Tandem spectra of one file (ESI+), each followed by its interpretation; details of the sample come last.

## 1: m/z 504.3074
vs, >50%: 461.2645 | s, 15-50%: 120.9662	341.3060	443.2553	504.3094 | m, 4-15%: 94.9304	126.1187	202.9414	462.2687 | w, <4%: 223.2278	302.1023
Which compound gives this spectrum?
A weak lead: LPE 18:0, C23H48NO7P, [M+Na]+. A better scan would help confirm this. (p = 0.65). Observed at 7.8 min.
Annotated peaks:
  504.3094 C23H48NNaO7P+ (precursor)
  461.2645 C21H43NaO7P+ (C2H5N lost)
  443.2553 C21H41NaO6P+ (C2H7NO lost)
  341.3060 C21H41O3+

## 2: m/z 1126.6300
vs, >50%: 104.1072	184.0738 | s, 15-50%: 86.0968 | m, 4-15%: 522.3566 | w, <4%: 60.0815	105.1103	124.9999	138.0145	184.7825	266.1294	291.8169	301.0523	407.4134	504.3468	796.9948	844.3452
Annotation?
By mass alone: 104.1072 C5H14NO+, 86.0968 C5H12N+. Often a marker: 104.1072 (choline); isomers are possible. Observed at 6.4 min.

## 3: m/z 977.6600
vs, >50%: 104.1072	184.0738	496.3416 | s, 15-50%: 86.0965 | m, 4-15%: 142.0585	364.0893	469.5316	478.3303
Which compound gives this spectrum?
By mass alone: 104.1072 C5H14NO+, 86.0965 C5H12N+. Often a marker: 104.1072 (choline); isomers are possible. Observed at 6.8 min.

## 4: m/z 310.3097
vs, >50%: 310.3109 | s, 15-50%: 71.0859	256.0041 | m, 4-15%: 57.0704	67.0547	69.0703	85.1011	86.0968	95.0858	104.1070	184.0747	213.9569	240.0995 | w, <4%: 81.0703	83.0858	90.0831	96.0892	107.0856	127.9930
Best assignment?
By mass alone: 107.0856 C8H11+, 104.1070 C5H14NO+, 95.0858 C7H11+, 86.0968 C5H12N+, 85.1011 C6H13+, 83.0858 C6H11+, 81.0703 C6H9+, 71.0859 C5H11+, 69.0703 C5H9+, 67.0547 C5H7+, 57.0704 C4H9+. Often a marker: 104.1070 (choline); isomers are possible. Observed at 6.6 min.

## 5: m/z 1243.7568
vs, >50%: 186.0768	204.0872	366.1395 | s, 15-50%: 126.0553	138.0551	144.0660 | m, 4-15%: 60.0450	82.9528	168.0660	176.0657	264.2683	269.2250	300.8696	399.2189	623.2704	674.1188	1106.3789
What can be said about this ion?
[M+H]+ of C60H110N2O24; a weak lead is iGb4Cer t18:0/16:1, CCCCCCC=CCCCCCCCC(=O)NC(COC1OC(CO)C(OC2OC(CO)C(O)C(OC3OC(CO)C(O)C(OC4OC(CO)C(O)C(O)C4NC(C)=O)C3O)C2O)C(O)C1O)C(O)C(O)CCCCCCCCCCCCCC or something close to it. Likely class: Sphingolipids. (p = 0.52). Observed at 8.6 min.
Annotated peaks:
  399.2189 C24H31O5+
  366.1395 C14H24NO10+
  264.2683 C18H34N+
  204.0872 C8H14NO5+
  186.0768 C8H12NO4+
  168.0660 C8H10NO3+
  144.0660 C6H10NO3+
  138.0551 C7H8NO2+
  126.0553 C6H8NO2+
  60.0450 C2H6NO+

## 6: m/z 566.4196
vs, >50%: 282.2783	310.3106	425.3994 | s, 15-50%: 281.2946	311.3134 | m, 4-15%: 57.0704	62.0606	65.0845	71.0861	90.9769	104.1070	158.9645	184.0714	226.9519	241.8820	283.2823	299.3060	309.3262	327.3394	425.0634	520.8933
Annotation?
Ion formula C29H61NO7P+; adduct and structure open. A better scan would help confirm this. Observed at 8.7 min.

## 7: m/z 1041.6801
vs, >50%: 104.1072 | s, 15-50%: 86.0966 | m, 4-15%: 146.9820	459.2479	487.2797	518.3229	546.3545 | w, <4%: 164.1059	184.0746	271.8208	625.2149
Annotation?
Ion formula probably C52H101N2O14P2+. The selected precursor is its M+2 isotope peak. (p = 0.72). Observed at 7.1 min.

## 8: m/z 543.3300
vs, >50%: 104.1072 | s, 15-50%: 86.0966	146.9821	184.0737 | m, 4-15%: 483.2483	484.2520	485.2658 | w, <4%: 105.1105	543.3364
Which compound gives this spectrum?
By mass alone: 104.1072 C5H14NO+, 86.0966 C5H12N+. Often a marker: 104.1072 (choline); isomers are possible. Observed at 7.1 min.

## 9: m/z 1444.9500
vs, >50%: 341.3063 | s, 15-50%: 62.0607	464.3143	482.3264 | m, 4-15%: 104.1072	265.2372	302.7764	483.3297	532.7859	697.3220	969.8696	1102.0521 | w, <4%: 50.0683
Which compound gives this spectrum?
By mass alone: 104.1072 C5H14NO+, 62.0607 C2H8NO+. Observed at 6.8 min.

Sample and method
Organism: Mus musculus
Acquired on: Q Exactive
Preparation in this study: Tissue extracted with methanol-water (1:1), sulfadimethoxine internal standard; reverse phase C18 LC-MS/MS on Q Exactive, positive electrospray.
Extract: methanol-water (1:1)
Material: duodenum
Method: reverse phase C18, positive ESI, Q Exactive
Title: ABX 3D Mouse Plates 1-16
Repository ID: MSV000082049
